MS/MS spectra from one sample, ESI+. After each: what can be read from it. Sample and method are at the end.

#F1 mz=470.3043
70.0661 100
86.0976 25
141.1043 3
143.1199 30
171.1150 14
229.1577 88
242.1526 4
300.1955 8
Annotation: By mass alone: 86.0976 C5H12N+, 70.0661 C4H8N+. Commonly read as 86.0976 (leucine or isoleucine immonium), 70.0661 (proline immonium), though other structures fit. RT 4.3 min.

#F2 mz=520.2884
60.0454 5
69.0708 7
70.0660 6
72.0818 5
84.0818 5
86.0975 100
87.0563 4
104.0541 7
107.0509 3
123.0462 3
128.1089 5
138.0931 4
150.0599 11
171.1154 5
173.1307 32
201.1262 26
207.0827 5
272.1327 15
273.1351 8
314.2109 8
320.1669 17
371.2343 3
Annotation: By mass alone: 86.0975 C5H12N+, 70.0660 C4H8N+, 69.0708 C5H9+, 60.0454 C2H6NO+. Commonly read as 86.0975 (leucine or isoleucine immonium), though other structures fit. RT 4.3 min.

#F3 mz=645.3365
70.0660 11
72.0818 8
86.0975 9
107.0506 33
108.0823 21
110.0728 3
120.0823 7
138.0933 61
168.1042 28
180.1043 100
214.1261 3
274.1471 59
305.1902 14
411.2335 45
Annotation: By mass alone: 86.0975 C5H12N+, 72.0818 C4H10N+, 70.0660 C4H8N+. RT 4.3 min.

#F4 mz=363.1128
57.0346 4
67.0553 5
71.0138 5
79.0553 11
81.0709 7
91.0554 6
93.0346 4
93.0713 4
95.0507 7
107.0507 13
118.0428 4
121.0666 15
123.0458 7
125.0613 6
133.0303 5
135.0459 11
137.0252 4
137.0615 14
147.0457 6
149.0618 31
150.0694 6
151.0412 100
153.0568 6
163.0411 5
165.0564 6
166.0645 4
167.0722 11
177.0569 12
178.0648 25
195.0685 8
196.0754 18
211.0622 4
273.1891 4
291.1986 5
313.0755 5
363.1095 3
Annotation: By mass alone: 91.0554 C7H7+, 81.0709 C6H9+, 79.0553 C6H7+, 67.0553 C5H7+. RT 4.4 min.

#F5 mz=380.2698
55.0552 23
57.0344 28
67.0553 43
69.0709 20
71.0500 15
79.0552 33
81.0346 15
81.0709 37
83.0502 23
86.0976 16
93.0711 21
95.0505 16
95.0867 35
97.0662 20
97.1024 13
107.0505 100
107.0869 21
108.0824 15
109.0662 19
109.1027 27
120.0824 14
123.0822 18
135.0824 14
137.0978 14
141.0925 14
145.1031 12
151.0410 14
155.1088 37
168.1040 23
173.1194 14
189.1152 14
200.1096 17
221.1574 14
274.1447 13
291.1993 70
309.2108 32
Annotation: By mass alone: 109.0662 C7H9O+, 107.0869 C8H11+, 107.0505 C7H7O+, 97.1024 C7H13+, 97.0662 C6H9O+, 95.0867 C7H11+, 95.0505 C6H7O+, 93.0711 C7H9+, 86.0976 C5H12N+, 83.0502 C5H7O+, 81.0709 C6H9+, 81.0346 C5H5O+, 79.0552 C6H7+, 71.0500 C4H7O+, 69.0709 C5H9+, 67.0553 C5H7+, 57.0344 C3H5O+, 55.0552 C4H7+. Commonly read as 86.0976 (leucine or isoleucine immonium), though other structures fit. Ranked ion formulas (unconfirmed): C24H34N3O+ (78% of fragment height). RT 4.4 min.

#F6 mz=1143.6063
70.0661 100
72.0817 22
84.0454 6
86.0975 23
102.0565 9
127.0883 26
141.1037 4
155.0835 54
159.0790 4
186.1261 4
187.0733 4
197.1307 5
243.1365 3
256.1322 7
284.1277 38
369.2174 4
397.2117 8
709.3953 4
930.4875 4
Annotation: By mass alone: 86.0975 C5H12N+, 84.0454 C4H6NO+, 72.0817 C4H10N+, 70.0661 C4H8N+. Commonly read as 86.0975 (leucine or isoleucine immonium), 70.0661 (proline immonium), though other structures fit. RT 4.4 min.

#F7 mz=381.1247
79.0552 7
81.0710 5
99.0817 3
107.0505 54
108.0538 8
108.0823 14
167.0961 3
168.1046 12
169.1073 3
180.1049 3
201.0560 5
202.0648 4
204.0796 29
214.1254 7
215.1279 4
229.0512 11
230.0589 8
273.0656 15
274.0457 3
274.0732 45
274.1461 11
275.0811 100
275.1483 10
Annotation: By mass alone: 107.0505 C7H7O+, 79.0552 C6H7+. RT 4.5 min.

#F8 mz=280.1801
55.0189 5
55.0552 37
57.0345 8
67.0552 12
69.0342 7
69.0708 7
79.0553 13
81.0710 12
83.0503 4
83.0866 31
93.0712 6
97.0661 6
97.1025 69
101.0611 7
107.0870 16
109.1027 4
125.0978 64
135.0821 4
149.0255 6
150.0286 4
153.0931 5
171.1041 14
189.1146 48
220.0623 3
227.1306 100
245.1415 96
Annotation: Precursor loses H2O + NH3 to 245.1415. By mass alone: 101.0611 C5H9O2+, 97.1025 C7H13+, 93.0712 C7H9+, 83.0866 C6H11+, 81.0710 C6H9+, 79.0553 C6H7+, 69.0708 C5H9+, 69.0342 C4H5O+, 67.0552 C5H7+, 57.0345 C3H5O+, 55.0552 C4H7+. RT 4.5 min.

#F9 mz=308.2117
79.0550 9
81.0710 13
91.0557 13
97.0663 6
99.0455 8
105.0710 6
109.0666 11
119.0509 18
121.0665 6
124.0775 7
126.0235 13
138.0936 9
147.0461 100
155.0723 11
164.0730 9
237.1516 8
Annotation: By mass alone: 105.0710 C8H9+, 99.0455 C5H7O2+, 81.0710 C6H9+, 79.0550 C6H7+. RT 4.5 min.

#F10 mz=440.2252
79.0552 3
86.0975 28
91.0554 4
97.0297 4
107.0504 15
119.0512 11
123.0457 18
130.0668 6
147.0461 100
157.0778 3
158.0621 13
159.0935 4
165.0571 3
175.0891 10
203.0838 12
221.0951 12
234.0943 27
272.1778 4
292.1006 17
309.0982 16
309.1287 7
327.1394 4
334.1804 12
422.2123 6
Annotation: Ion formula probably C22H34NO8+. This scan alone may not settle the call. Much of the strong signal is not assigned to this ion. RT 4.5 min.

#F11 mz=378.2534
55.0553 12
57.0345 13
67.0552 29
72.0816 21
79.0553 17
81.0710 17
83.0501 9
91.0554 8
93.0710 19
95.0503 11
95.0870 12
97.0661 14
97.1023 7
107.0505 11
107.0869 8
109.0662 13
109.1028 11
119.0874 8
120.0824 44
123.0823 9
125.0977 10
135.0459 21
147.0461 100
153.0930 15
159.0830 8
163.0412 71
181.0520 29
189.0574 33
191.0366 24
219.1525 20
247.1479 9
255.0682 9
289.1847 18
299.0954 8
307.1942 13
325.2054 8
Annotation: By mass alone: 109.0662 C7H9O+, 107.0869 C8H11+, 107.0505 C7H7O+, 97.1023 C7H13+, 97.0661 C6H9O+, 95.0503 C6H7O+, 93.0710 C7H9+, 91.0554 C7H7+, 83.0501 C5H7O+, 81.0710 C6H9+, 79.0553 C6H7+, 72.0816 C4H10N+, 67.0552 C5H7+, 57.0345 C3H5O+, 55.0553 C4H7+. RT 4.6 min.

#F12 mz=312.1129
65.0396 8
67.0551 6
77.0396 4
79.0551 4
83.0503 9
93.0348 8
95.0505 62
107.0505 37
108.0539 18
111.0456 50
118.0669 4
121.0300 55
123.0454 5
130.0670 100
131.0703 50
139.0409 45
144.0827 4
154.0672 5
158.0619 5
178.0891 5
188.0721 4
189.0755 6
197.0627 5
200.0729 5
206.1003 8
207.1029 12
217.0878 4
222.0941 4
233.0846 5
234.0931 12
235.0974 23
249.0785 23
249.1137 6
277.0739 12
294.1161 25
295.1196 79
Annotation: Precursor loses H2O + NH3 to 277.0739. By mass alone: 123.0454 C7H7O2+, 107.0505 C7H7O+, 95.0505 C6H7O+, 93.0348 C6H5O+, 83.0503 C5H7O+, 67.0551 C5H7+, 65.0396 C5H5+. RT 4.6 min.

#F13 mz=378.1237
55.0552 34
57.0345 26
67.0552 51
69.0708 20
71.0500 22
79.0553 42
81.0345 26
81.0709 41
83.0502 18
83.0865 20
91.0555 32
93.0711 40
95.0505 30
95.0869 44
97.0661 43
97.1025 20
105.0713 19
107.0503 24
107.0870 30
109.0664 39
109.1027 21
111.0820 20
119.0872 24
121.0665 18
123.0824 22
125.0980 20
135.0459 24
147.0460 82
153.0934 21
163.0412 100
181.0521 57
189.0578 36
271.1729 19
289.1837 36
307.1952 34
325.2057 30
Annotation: By mass alone: 107.0503 C7H7O+, 97.1025 C7H13+, 97.0661 C6H9O+, 95.0869 C7H11+, 95.0505 C6H7O+, 93.0711 C7H9+, 91.0555 C7H7+, 83.0865 C6H11+, 83.0502 C5H7O+, 81.0709 C6H9+, 81.0345 C5H5O+, 79.0553 C6H7+, 71.0500 C4H7O+, 69.0708 C5H9+, 67.0552 C5H7+, 57.0345 C3H5O+, 55.0552 C4H7+. Commonly read as 91.0555 (benzyl or tropylium), though other structures fit. RT 4.6 min.

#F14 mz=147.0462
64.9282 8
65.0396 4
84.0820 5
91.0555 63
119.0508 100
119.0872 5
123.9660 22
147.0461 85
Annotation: Precursor loses CO to 119.0508. By mass alone: 91.0555 C7H7+, 84.0820 C5H10N+. Commonly read as 91.0555 (benzyl or tropylium), though other structures fit. RT 4.6 min.

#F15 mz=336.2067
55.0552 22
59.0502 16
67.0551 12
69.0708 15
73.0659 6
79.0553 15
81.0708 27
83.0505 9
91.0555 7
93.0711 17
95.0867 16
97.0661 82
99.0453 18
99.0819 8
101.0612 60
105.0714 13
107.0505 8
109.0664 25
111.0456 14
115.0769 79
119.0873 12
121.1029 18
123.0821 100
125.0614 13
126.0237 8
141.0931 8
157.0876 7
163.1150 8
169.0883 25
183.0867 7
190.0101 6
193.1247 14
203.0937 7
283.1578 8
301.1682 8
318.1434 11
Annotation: By mass alone: 107.0505 C7H7O+, 99.0453 C5H7O2+, 97.0661 C6H9O+, 95.0867 C7H11+, 93.0711 C7H9+, 91.0555 C7H7+, 83.0505 C5H7O+, 81.0708 C6H9+, 79.0553 C6H7+, 73.0659 C4H9O+, 69.0708 C5H9+, 67.0551 C5H7+, 59.0502 C3H7O+, 55.0552 C4H7+. RT 4.6 min.

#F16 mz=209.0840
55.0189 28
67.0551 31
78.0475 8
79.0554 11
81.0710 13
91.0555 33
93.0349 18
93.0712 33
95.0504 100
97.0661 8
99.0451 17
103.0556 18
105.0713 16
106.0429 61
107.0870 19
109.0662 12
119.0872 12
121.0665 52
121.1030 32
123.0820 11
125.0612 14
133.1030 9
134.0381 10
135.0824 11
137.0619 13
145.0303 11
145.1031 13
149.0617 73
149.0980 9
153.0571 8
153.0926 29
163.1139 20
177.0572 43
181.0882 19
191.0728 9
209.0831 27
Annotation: Precursor loses CO to 181.0882, CH4O to 177.0572, C2H4O2 to 149.0617, C2H2O3 to 135.0824. By mass alone: 109.0662 C7H9O+, 103.0556 C8H7+, 97.0661 C6H9O+, 95.0504 C6H7O+, 93.0712 C7H9+, 93.0349 C6H5O+, 91.0555 C7H7+, 81.0710 C6H9+, 79.0554 C6H7+, 67.0551 C5H7+. Commonly read as 91.0555 (benzyl or tropylium), though other structures fit. RT 4.6 min.

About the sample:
Source: Mus musculus
Acquired on: Q Exactive
Data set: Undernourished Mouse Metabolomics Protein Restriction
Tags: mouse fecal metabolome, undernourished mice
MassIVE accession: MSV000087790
